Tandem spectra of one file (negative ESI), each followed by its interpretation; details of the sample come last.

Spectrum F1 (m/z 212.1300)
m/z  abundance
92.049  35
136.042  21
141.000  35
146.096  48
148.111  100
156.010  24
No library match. No confident formula. The spectrum may be mixed. RT 88 s. CE 30.

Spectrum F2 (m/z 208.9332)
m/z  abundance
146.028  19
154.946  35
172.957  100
Reads as inorganic or metal-containing ion. Estimated probability 0.80. RT 91 s. CE 30.

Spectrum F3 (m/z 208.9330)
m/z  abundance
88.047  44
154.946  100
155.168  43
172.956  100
Tentative composition C7H4Cl3O-. A better scan would help confirm this. Estimated probability 0.86. RT 88 s. CE 30.
Fragment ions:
  m/z 172.956 C7H3Cl2O- (HCl lost)

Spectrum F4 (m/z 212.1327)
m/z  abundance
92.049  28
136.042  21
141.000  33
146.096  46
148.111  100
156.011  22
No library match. No confident formula. The spectrum may be mixed. RT 89 s. CE 30.

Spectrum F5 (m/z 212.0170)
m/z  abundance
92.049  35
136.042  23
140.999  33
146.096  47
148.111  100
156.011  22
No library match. No confident formula. The spectrum may be mixed. RT 87 s. CE 30.

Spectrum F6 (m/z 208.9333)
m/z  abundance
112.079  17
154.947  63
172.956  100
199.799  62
Reads as inorganic or metal-containing ion. Estimated probability 0.65. RT 93 s. CE 30.

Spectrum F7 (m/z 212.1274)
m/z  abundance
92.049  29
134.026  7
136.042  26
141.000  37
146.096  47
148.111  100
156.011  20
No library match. No confident formula. Losses from the precursor: CH2O2 + H2O to 148.111. The spectrum may be mixed. RT 90 s. CE 30.

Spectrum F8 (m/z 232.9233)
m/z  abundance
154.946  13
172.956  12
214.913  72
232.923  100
Reads as inorganic or metal-containing ion. Estimated probability 0.80. RT 90 s. CE 30.

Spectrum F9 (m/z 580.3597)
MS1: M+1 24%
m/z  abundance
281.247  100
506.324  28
A weak lead: LPC 18:1, C26H52NO7P, [M+CH3COO]-. A better scan would help confirm this. Estimated probability 0.53. RT 86 s. CE 30.
Fragment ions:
  m/z 281.247 C18H33O2-
  m/z 506.324 C25H49NO7P- (C3H6O2 lost)

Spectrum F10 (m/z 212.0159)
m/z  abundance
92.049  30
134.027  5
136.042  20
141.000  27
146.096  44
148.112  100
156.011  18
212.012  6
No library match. No confident formula. The spectrum may be mixed. RT 92 s. CE 30.

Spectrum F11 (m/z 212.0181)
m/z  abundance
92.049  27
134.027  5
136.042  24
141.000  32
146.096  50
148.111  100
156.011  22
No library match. No confident formula. The spectrum may be mixed. RT 93 s. CE 30.

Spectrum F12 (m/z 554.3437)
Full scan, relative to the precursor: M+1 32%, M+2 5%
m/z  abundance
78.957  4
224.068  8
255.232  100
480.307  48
Probably LPC 16:0, C24H50NO7P, as [M+CH3COO]-. Estimated probability 0.75. RT 88 s. CE 30.
Fragment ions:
  m/z 224.068 C7H15NO5P-
  m/z 255.232 C16H31O2-
  m/z 480.307 C23H47NO7P- (C3H6O2 lost)

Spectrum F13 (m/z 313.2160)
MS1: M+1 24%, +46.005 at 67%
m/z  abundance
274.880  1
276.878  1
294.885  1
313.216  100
Tentative composition C21H29O2-. RT 92 s. CE 30.

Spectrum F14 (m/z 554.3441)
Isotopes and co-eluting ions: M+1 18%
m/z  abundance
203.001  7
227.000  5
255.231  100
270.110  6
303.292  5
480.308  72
Ion formula C26H53NO9P-; adduct and structure open. A better scan would help confirm this. Estimated probability 0.94. RT 90 s. CE 30.
Fragment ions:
  m/z 255.231 C16H31O2-
  m/z 480.308 C23H47NO7P- (C3H6O2 lost)

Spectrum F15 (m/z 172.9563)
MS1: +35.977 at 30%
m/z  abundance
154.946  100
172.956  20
Tentative composition C7H3Cl2O-. Possibly formed in the source. Estimated probability 0.82. RT 91 s. CE 30.

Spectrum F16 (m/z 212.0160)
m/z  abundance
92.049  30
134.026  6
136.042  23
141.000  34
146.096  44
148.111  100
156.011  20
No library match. No confident formula. The spectrum may be mixed. RT 90 s. CE 30.

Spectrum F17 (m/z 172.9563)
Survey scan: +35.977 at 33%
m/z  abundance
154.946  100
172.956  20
Tentative composition C7H3Cl2O-. Possibly formed in the source. Estimated probability 0.88. RT 93 s. CE 30.

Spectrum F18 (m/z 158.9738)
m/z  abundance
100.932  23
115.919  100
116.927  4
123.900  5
Reads as inorganic or metal-containing ion. Estimated probability 0.80. RT 94 s. CE 30.

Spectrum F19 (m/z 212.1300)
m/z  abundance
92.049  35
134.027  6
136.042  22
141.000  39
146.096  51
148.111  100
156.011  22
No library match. No confident formula. The spectrum may be mixed. RT 89 s. CE 30.

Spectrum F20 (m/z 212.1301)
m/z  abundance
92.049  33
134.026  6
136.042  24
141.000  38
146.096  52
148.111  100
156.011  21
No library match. No confident formula. The spectrum may be mixed. RT 92 s. CE 30.

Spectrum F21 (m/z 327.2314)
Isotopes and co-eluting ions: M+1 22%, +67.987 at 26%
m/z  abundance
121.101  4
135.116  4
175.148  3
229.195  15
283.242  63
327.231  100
A weak lead: FA 22:6, C22H32O2, [M-H]-. Estimated probability 0.51. RT 94 s. CE 30.
Fragment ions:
  m/z 121.101 C9H13-
  m/z 135.116 C10H15-
  m/z 175.148 C13H19-
  m/z 229.195 C17H25- (C5H6O2 lost)
  m/z 283.242 C21H31- (CO2 lost)
  m/z 327.231 C22H31O2- precursor

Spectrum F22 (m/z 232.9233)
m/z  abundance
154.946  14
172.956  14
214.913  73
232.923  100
Reads as inorganic or metal-containing ion. Estimated probability 0.80. RT 93 s. CE 30.

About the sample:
Species: Homo sapiens
Acquired on: Thermo Q Exactive Plus Orbitrap
Sample metadata: method: CSH, negative mode; time: time point 14; material: jejunum lumen supernatant; factor: Time point 14
Study: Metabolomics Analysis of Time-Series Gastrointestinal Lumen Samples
